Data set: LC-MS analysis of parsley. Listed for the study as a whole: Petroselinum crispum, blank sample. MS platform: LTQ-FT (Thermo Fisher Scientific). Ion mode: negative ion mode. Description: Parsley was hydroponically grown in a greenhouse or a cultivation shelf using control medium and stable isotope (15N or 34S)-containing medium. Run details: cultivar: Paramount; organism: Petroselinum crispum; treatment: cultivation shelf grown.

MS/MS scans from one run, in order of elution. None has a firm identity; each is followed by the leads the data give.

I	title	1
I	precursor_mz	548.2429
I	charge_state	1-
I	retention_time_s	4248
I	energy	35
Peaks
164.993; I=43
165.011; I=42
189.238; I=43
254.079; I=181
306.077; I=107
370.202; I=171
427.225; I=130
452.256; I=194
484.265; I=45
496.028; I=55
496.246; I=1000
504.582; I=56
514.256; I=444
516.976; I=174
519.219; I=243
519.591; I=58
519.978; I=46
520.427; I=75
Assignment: Mass differences fit H2S to 514.256. Formula candidates: C27H38N3O7S- 0.40. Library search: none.

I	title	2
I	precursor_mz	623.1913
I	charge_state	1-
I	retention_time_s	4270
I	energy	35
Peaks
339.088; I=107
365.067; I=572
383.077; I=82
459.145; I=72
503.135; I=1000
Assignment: Formula candidates: C36H31O10- 0.73. The first would be C36H32O10 as [M-H]-. Assuming C36H31O10-: main product ions: 503.135 C28H23O9-, 459.145 C27H23O7-, 383.077 C20H15O8-, 365.067 C20H13O7-, 339.088 C19H15O6-. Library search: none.

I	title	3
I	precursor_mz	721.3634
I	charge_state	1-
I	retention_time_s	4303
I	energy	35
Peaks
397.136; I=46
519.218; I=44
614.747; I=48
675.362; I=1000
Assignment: Best ion formula, uncertain: C34H57O16-. Estimated probability 0.68.
Assigned peaks: 397.136 C15H25O12-; 675.362 C33H55O14- (CH2O2 lost)

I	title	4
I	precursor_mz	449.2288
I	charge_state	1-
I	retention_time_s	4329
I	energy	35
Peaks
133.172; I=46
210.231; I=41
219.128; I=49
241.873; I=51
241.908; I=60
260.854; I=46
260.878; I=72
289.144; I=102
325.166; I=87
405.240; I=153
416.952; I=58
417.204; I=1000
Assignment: Mass differences fit CH4O to 417.204, CO2 to 405.240. Formula candidates: C23H33N2O7- 0.21. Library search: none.

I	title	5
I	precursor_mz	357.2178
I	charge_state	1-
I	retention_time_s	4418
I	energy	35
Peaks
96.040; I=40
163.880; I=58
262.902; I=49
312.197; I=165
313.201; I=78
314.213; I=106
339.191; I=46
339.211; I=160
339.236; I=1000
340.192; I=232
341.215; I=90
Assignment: Mass differences fit NH3 to 340.192, HNCO to 314.213, CH3NO to 312.197. No confident formula. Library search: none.

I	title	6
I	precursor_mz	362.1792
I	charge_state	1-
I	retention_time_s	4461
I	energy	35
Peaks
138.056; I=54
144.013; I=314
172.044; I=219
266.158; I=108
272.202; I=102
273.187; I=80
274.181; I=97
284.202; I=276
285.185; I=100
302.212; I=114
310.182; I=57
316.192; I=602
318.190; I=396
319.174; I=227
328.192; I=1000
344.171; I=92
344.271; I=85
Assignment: Mass differences fit H2S to 328.192, HNCO to 319.174, CO2 to 318.190. Formula candidates: C20H28NO3S- 0.76. The first would be C20H29NO3S as [M-H]-. Assuming C20H28NO3S-: main product ions: 328.192 C20H26NO3-, 319.174 C19H27O2S-, 318.190 C19H28NOS-, 316.192 C19H26NO3-, 310.182 C20H24NO2-, 302.212 C19H28NO2-, 285.185 C19H25O2-, 284.202 C19H26NO-, 274.181 C17H24NO2-, 273.187 C18H25O2-, 272.202 C18H26NO-, 266.158 C15H24NOS-, 172.044 C7H10NO2S-, 144.013 C5H6NO2S-, 138.056 C7H8NO2-. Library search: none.

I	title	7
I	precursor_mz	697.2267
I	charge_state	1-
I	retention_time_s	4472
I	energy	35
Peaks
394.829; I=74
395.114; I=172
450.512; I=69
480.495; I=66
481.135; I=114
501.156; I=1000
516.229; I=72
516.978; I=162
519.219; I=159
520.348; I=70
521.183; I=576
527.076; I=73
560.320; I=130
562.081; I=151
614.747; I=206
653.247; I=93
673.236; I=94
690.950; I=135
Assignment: Formula candidates: C32H42O15P- 0.41; C39H37O12- 0.10. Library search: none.

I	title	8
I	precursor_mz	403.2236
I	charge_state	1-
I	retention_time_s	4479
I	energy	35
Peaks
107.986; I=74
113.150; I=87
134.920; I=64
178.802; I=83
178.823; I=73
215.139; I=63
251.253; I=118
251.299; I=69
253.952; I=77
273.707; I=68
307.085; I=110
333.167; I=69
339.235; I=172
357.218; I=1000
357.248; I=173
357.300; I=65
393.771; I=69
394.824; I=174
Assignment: Best ion formula, uncertain: C22H31N2O5-. Estimated probability 0.58.
Assigned peaks: 357.218 C21H29N2O3- (CH2O2 lost)

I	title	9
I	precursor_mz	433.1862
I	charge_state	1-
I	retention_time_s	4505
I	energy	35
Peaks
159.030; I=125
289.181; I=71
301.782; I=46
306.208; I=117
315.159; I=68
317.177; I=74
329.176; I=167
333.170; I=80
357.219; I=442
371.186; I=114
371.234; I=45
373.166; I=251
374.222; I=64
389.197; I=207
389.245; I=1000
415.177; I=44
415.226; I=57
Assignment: Best ion formula, uncertain: C23H29O8-. Some main peaks are unassigned, so the spectrum may be mixed.

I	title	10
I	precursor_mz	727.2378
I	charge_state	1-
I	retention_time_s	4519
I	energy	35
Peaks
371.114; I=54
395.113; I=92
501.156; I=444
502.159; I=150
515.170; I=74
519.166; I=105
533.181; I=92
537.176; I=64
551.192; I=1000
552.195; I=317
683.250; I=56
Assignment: Formula candidates: C35H39N2O15- 0.10. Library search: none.

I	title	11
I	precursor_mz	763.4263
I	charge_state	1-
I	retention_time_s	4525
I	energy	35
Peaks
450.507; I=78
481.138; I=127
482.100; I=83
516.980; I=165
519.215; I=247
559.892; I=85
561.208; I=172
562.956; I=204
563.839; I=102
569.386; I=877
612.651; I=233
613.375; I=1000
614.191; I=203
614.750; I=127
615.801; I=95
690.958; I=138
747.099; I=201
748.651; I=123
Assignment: Ion C41H63O13-, likely [M-H]- of C41H64O13; structure open.

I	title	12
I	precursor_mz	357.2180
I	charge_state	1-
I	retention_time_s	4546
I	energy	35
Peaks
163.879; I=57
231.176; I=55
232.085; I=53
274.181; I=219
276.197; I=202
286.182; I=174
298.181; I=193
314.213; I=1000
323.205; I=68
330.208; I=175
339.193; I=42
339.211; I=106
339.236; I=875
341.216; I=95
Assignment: Best ion formula, uncertain: C21H29N2O3-. Estimated probability 0.59.
Assigned peaks: 231.176 C16H23O- (C5H6N2O2 lost); 274.181 C17H24NO2- (C4H5NO lost); 276.197 C17H26NO2- (C4H3NO lost); 286.182 C18H24NO2- (C3H5NO lost); 298.181 C19H24NO2- (C2H5NO lost); 314.213 C20H28NO2- (HNCO lost); 330.208 C20H28NO3- (HCN lost)

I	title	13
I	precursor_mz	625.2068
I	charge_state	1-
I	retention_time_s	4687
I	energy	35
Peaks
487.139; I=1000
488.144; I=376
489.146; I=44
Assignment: Formula candidates: C29H38O13P- 0.35. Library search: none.

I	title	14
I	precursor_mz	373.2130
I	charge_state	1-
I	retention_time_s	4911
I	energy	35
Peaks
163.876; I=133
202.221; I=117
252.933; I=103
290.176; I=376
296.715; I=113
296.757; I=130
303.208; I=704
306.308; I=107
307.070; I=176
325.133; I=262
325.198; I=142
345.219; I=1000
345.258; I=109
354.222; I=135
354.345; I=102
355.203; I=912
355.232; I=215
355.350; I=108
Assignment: Best ion formula, uncertain: C21H29N2O4-. Estimated probability 0.80.
Assigned peaks: 290.176 C17H24NO3- (C4H5NO lost); 303.208 C18H27N2O2- (C3H2O2 lost); 345.219 C20H29N2O3- (CO lost); 355.203 C21H27N2O3- (H2O lost)

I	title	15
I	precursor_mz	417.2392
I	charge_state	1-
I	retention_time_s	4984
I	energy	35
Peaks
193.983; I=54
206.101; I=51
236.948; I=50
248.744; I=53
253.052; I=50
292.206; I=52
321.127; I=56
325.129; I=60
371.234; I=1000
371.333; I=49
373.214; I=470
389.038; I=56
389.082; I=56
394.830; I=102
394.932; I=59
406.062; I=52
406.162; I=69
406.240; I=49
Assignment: Best ion formula, uncertain: C23H33N2O5-. Estimated probability 0.63.
Assigned peaks: 292.206 C21H26N- (C2H7NO5 lost); 371.234 C22H31N2O3- (CH2O2 lost); 373.214 C21H29N2O4- (C2H4O lost)

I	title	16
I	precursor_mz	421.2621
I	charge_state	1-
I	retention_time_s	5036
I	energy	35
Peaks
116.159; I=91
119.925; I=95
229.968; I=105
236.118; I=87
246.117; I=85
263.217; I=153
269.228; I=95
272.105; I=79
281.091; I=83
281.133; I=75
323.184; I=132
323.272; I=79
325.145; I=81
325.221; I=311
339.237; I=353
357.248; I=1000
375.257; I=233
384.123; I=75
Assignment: Mass differences fit CH2O2 to 375.257. Formula candidates: C21H41O6S- 0.16. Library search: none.

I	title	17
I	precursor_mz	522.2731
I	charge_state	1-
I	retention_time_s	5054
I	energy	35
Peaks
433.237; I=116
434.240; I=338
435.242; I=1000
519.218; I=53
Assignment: Formula candidates: C24H46NO7P2- 0.12. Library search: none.

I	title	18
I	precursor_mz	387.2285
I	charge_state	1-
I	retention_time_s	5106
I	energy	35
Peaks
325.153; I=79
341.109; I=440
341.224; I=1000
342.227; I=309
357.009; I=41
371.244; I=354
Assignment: Best ion formula, uncertain: C22H31N2O4-. Some main peaks are unassigned, so the spectrum may be mixed.

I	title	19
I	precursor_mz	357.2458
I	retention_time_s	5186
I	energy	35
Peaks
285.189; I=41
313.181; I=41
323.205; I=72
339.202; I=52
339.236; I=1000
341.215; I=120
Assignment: Mass differences fit H2O to 339.236. Formula candidates: C20H37O3S- 0.29. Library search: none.

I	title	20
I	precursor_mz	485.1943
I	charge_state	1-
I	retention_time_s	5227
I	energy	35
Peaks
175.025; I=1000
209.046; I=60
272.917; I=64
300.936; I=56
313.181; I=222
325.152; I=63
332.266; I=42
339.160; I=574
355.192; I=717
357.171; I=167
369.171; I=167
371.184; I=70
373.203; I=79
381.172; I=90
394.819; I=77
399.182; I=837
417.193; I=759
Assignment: Formula candidates: C23H34O9P- 0.77; C24H34ClO8- 0.20. The first would be C23H35O9P as [M-H]-. Assuming C23H34O9P-: fragments: 399.182 C23H27O6-, 381.172 C23H25O5-, 373.203 C22H29O5-, 369.171 C22H25O5-, 357.171 C21H25O5-, 355.192 C22H27O4-, 339.160 C21H23O4-, 313.181 C20H25O3-, 209.046 C10H9O5-, 175.025 C6H7O6-. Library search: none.

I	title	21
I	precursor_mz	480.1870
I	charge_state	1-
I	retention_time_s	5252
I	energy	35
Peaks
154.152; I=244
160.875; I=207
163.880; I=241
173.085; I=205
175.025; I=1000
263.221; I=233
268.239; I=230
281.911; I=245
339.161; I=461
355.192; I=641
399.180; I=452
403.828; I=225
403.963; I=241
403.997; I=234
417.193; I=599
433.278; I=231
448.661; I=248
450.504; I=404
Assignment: Formula candidates: C23H30NO10- 0.60. The first would be C23H31NO10 as [M-H]-. Assuming C23H30NO10-: peaks explained: 355.192 C22H27O4-, 339.161 C21H23O4-, 175.025 C6H7O6-. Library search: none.

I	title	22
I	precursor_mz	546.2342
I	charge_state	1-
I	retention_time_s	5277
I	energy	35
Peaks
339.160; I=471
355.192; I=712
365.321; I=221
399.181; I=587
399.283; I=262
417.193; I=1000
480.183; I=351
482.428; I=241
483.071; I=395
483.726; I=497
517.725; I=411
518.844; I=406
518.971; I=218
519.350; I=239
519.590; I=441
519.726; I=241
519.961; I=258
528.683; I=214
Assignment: Mass differences fit C5H7NO3 to 417.193. Formula candidates: C28H36NO10- 0.18. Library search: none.

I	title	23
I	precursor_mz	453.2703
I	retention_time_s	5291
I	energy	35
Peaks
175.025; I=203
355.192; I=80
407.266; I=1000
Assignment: Mass differences fit CH2O2 to 407.266. Formula candidates: C21H41O10- 0.86; C22H37N4O6- 0.14. Assuming C21H41O10-: fragment formulas: 407.266 C20H39O8-, 175.025 C6H7O6-. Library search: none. The spectrum may be mixed.

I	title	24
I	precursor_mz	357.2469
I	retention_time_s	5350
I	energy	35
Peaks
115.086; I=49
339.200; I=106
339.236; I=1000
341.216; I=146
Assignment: Mass differences fit H2O to 339.236. Formula candidates: C20H37O3S- 0.44. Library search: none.

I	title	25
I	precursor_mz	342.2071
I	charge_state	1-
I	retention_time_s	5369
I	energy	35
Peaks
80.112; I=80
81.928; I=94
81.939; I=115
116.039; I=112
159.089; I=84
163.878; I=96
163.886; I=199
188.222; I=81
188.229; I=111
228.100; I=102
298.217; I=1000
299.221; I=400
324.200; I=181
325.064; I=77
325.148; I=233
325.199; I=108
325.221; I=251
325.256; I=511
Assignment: Best ion formula, uncertain: C21H28NO3-. Some main peaks are unassigned, so the spectrum may be mixed.
